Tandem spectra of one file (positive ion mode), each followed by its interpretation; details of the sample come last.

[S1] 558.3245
84.081 <9> = C5H10N+, 86.060 <12> = C4H8NO+, 86.096 <10> = C5H12N+, 101.071 <3> = C4H9N2O+, 129.102 <14> = C6H13N2O+, 130.050 <3> = C5H8NO3+, 130.086 <5> = C6H12NO2+, 143.082 <14> = C6H11N2O2+, 143.118 <4> = C7H15N2O+, 147.077 <5> = C5H11N2O3+, 147.113 <8> = C6H15N2O2+, 171.077 <26> = C7H11N2O3+, 188.103 <5> = C7H14N3O3+, 200.139 <2> = C9H18N3O2+, 203.103 <2> = C8H15N2O4+, 218.150 <6> = C9H20N3O3+, 226.119 <4> = C10H16N3O3+, 242.114 <10>, 244.166 <5> = C11H22N3O3+, 245.169 <3>, 256.166 <2>, 260.125 <4>, 260.161 <4>, 275.172 <5> = C11H23N4O4+, 284.161 <8>, 299.136 <2>, 317.146 <4> = C12H21N4O6+, 358.173 <9> = C14H24N5O6+, 370.209 <4>, 384.225 <6>, 388.220 <44>, 412.220 <9> = C20H32N2O7+•, 430.230 <41>, 540.271 <2>, 558.327 <100> = C24H44N7O8+ precursor
Result: C24H44N7O8+; most likely C24H43N7O8 as [M+H]+. No structure assigned. This scan alone may not settle the call. Estimated probability 0.92. Retention 3.8 min.

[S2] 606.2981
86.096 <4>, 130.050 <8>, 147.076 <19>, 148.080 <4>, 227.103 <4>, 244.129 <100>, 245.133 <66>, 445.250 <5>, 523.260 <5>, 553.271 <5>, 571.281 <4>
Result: By mass alone: 147.076 C5H11N2O3+, 130.050 C5H8NO3+. Tentative formulas, best first: C25H44N5O12+ (score 0.16, explains 92%). Retention 3.8 min.

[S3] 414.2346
70.065 <52> = C4H8N+, 71.068 <13>, 86.096 <11> = C5H12N+, 130.050 <15> = C5H8NO3+, 143.118 <7> = C7H15N2O+, 147.076 <31> = C5H11N2O3+, 148.080 <11>, 227.103 <6> = C10H15N2O4+, 228.106 <6>, 244.129 <89> = C10H18N3O4+, 245.133 <100>
Result: C18H32N5O6+; most likely C18H31N5O6 as [M+H]+. No structure assigned. Likely class: Polypeptides. Estimated probability 1.00. Retention 3.8 min.
Ranked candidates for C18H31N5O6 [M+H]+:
CCC(C)C(NC(=O)CN)C(=O)N1CCCC1C(=O)NC(CCC(N)=O)C(=O)O (in silico) (6%)
CC(C)CC(NC(=O)CN)C(=O)N1CCCC1C(=O)NC(CCC(N)=O)C(=O)O (in silico) (4%)
none of these (90%)

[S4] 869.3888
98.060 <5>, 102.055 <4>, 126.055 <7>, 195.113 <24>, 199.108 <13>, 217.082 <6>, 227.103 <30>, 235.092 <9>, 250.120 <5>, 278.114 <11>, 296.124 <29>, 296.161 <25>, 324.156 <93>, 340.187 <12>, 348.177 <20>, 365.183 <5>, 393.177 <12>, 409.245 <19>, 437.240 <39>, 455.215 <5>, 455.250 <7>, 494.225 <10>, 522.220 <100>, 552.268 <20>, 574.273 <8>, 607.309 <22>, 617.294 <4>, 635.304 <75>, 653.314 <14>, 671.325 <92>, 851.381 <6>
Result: By mass alone: 126.055 C6H8NO2+, 98.060 C5H8NO+. Retention 3.8 min.

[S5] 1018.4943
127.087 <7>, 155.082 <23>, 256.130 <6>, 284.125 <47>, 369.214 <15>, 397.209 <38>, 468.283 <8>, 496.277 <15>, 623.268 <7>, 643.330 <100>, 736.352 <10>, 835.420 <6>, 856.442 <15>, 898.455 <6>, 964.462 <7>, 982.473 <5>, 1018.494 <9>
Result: Losses from the precursor: C6H10O5 to 856.442. By mass alone: 155.082 C7H11N2O2+, 127.087 C6H11N2O+. Retention 4.0 min.

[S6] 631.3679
84.081 <18> = C5H10N+, 86.096 <5> = C5H12N+, 104.053 <4>, 106.049 <6>, 110.071 <31> = C5H8N3+, 129.102 <36> = C6H13N2O+, 130.106 <4>, 147.113 <7> = C6H15N2O2+, 156.077 <34> = C6H10N3O2+, 183.149 <7> = C10H19N2O+, 211.144 <5> = C11H19N2O2+, 217.109 <5> = C11H13N4O+, 226.155 <4> = C11H20N3O2+, 227.159 <3>, 231.124 <5> = C12H15N4O+, 235.119 <28> = C11H15N4O2+, 240.135 <5> = C11H18N3O3+, 242.186 <3> = C12H24N3O2+, 244.166 <15> = C11H22N3O3+, 245.169 <14>, 246.171 <3>, 284.172 <6> = C12H22N5O3+, 302.198 <8> = C16H24N5O+, 312.182 <4> = C17H22N5O+, 316.114 <5> = C13H14N7O3+, 317.117 <4> = C21H17O3+, 330.193 <61> = C17H24N5O2+, 339.240 <3> = C17H31N4O3+, 348.203 <6> = C17H26N5O3+, 372.233 <3>, 397.256 <13>, 458.288 <17> = C23H36N7O3+, 476.298 <13> = C23H38N7O4+, 494.309 <11> = C23H40N7O5+, 613.357 <70> = C29H45N10O5+, 631.369 <100> = C29H47N10O6+ precursor
Result: C29H47N10O6+; most likely C29H46N10O6 as [M+H]+. No structure assigned. Likely class: Polypeptides. Estimated probability 0.86. Retention 4.0 min.
Ranked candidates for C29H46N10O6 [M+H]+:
CC(C)CC(NC(=O)C1CCCN1C(=O)C(N)Cc1cnc[nH]1)C(=O)NC(CCCCN)C(=O)NC(Cc1cnc[nH]1)C(=O)O (in silico) (7%)
CCC(C)C(NC(=O)C1CCCN1C(=O)C(N)Cc1cnc[nH]1)C(=O)NC(CCCCN)C(=O)NC(Cc1cnc[nH]1)C(=O)O (in silico) (3%)
none of these (90%)

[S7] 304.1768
70.065 <6> = C4H8N+, 91.054 <18> = C7H7+, 98.060 <27> = C5H8NO+, 120.081 <18> = C8H10N+, 130.065 <5> = C9H8N+, 172.112 <7> = C12H14N+, 175.086 <6> = C10H11N2O+, 200.107 <13> = C13H14NO+, 217.133 <35> = C13H17N2O+, 244.144 <6> = C14H18N3O+, 245.128 <96> = C14H17N2O2+, 287.150 <15> = C15H19N4O2+, 304.177 <100> = C15H22N5O2+ precursor
Result: Likely N=C(N)NCCCC1NC(=O)C(Cc2ccccc2)NC1=O or a close isomer (C15H21N5O2, [M+H]+). Likely class: Carboxylic acids and derivatives. Estimated probability 0.74. Retention 4.1 min.
Ranked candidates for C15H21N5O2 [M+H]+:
N=C(N)NCCCC1NC(=O)C(Cc2ccccc2)NC1=O (74%)
none of these (26%)

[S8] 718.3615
84.045 <8> = C4H6NO+, 84.081 <5> = C5H10N+, 86.097 <29> = C5H12N+, 102.055 <4> = C4H8NO2+, 110.072 <7> = C5H8N3+, 116.071 <7> = C5H10NO2+, 129.103 <6> = C6H13N2O+, 171.114 <25>, 181.098 <48>, 187.145 <9>, 197.129 <6> = C10H17N2O2+, 199.109 <27>, 201.089 <9> = C9H9N6+, 215.141 <6>, 219.099 <5> = C9H11N6O+, 229.156 <9>, 243.135 <12> = C12H15N6+, 294.183 <26> = C18H22N4+•, 312.194 <13> = C18H24N4O+•, 332.184 <8>, 351.169 <6> = C21H23N2O3+, 369.154 <4> = C18H25O8+, 369.180 <18> = C21H25N2O4+, 387.191 <12> = C21H27N2O5+, 441.238 <18>, 454.269 <4>, 464.254 <11> = C27H34N3O4+, 472.280 <6> = C26H38N3O5+, 482.264 <50> = C27H36N3O5+, 500.275 <50> = C27H38N3O6+, 530.286 <100> = C28H40N3O7+, 593.297 <8>, 611.308 <11>, 629.318 <22> = C30H43N7O8+•, 700.356 <16>, 718.363 <86> = C30H52N7O13+ precursor
Result: C30H52N7O13+; most likely C30H51N7O13 as [M+H]+. No structure assigned. Estimated probability 0.79. Retention 4.1 min.

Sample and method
Instrument: Orbitrap Fusion Lumos
Preparation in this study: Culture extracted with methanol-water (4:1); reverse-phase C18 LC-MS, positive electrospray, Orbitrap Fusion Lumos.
Extract: methanol-water (4:1)
Run type: medium control
Material: culture
Method: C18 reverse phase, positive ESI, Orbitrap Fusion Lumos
Treatment: cholic acid and deoxycholic acid without GR-7
Study: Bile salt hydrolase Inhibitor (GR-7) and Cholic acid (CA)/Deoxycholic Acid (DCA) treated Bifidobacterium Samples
Tags: Bifidobacterium, Bile Acids, GR-7
